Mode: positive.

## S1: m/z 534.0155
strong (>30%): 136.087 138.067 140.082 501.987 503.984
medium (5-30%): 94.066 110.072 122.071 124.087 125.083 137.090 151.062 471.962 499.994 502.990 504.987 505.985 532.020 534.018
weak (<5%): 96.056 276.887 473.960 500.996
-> Mass differences fit C2H4 to 505.985, CH4O to 501.987. Small ions: 94.066 C6H8N+. No confident formula. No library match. RT 6.9 min.

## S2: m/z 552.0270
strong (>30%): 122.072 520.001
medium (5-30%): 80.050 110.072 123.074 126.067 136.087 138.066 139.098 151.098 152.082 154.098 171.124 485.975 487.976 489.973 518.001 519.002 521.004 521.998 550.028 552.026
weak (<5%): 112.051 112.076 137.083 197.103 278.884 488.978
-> Mass differences fit CH4O to 520.001. Small ions: 80.050 C5H6N+. No confident formula. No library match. RT 6.9 min.

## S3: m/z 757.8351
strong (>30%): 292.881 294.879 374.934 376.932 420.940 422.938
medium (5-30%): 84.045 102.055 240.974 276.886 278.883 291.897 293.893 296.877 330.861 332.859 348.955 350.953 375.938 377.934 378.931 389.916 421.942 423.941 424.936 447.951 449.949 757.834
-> Small ions: 102.055 C4H8NO2+, 84.045 C4H6NO+. Commonly read as 84.045 (glutamate or glutamine fragment), though other structures fit. No confident formula. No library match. RT 6.9 min.

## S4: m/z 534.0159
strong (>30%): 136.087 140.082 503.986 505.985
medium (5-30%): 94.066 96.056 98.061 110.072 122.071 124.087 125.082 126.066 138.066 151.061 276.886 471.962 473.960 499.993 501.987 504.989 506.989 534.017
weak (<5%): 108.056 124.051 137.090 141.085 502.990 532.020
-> Mass differences fit C2H4 to 505.985, CH4O to 501.987. Small ions: 94.066 C6H8N+. No confident formula. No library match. RT 6.9 min.

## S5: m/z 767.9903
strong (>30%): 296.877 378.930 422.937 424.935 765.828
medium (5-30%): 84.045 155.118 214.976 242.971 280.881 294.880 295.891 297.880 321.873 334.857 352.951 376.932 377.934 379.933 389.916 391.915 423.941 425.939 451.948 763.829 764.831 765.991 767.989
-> Small ions: 84.045 C4H6NO+. No confident formula. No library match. RT 6.9 min.

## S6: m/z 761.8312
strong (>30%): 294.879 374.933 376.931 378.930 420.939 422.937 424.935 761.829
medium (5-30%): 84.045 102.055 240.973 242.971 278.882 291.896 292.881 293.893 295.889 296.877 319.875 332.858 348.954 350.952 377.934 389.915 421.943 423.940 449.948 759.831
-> Small ions: 102.055 C4H8NO2+, 84.045 C4H6NO+. Commonly read as 84.045 (glutamate or glutamine fragment), though other structures fit. No confident formula. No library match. RT 6.9 min.

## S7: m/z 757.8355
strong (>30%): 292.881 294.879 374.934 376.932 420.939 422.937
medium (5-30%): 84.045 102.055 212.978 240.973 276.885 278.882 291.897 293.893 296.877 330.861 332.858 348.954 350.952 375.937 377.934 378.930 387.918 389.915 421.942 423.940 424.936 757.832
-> Small ions: 102.055 C4H8NO2+, 84.045 C4H6NO+. Commonly read as 84.045 (glutamate or glutamine fragment), though other structures fit. No confident formula. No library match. RT 6.9 min.

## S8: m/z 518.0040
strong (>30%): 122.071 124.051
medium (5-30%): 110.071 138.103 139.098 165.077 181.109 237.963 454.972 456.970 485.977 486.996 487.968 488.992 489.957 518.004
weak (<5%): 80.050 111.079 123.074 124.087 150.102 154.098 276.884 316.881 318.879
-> Tentative composition C17H22Br2N5O4+. RT 6.9 min.

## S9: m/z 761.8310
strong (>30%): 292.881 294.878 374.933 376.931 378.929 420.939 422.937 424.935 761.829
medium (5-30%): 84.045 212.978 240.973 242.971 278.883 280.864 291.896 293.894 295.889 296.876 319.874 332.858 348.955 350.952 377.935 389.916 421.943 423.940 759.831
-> Small ions: 84.045 C4H6NO+. No confident formula. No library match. RT 6.9 min.

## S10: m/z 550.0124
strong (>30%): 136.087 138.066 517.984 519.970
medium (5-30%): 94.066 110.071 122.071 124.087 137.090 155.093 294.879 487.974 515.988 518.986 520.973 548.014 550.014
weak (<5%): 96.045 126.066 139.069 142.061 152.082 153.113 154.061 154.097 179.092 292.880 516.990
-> Mass differences fit CH4O to 517.984. Small ions: 94.066 C6H8N+. No confident formula. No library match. RT 7.0 min.

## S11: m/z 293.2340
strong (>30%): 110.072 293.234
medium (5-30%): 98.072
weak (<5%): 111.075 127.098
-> Ion C16H29N4O+, likely [M+H]+ of C16H28N4O; structure open. RT 7.0 min.

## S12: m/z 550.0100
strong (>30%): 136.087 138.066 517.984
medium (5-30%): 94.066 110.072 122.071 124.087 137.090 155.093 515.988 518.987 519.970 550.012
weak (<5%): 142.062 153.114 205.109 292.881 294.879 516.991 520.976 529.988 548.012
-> Mass differences fit CH4O to 517.984. Small ions: 94.066 C6H8N+. No confident formula. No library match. RT 7.0 min.

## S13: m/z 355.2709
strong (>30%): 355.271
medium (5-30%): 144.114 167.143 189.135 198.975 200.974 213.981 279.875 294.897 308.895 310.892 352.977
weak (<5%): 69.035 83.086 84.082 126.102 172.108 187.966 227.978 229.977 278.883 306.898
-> Tentative composition C18H35N4O3+. This scan alone may not settle the call. RT 7.0 min.

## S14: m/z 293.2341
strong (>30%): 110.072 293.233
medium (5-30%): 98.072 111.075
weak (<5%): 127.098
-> Ion C16H29N4O+, likely [M+H]+ of C16H28N4O; structure open. RT 7.0 min.

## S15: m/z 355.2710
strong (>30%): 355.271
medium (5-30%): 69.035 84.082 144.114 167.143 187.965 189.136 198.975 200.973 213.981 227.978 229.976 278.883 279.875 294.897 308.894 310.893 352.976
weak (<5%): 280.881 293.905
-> The ion is C18H35N4O3+. This scan alone may not settle the call. RT 7.1 min.

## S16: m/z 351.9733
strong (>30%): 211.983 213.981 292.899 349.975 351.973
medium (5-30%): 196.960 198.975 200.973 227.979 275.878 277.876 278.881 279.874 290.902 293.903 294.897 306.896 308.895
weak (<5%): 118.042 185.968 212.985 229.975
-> Reads as inorganic or metal-containing ion. RT 7.1 min.

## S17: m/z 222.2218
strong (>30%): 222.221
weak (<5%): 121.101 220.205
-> The ion is C15H28N+. RT 7.1 min.

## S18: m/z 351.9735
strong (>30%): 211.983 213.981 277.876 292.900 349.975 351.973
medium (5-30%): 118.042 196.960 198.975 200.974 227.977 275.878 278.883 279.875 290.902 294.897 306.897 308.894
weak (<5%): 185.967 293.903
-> Reads as inorganic or metal-containing ion. RT 7.1 min.

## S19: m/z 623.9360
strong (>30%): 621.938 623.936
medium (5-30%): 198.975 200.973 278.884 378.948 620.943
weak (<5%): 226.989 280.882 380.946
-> Reads as inorganic or metal-containing ion. RT 7.1 min.

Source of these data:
Organism or sample type: Pseudoceratina (sponge)
Preparation in this study: Freeze-dried sponge tissue extracted in dichloromethane-methanol 1:1, resuspended in methanol; C18 reversed-phase UPLC, Bruker ImpactII Qq-TOF, positive ESI, data-dependent MS/MS.
Extract: dichloromethane-methanol (1:1)
Material: frozen sponge tissue
Method: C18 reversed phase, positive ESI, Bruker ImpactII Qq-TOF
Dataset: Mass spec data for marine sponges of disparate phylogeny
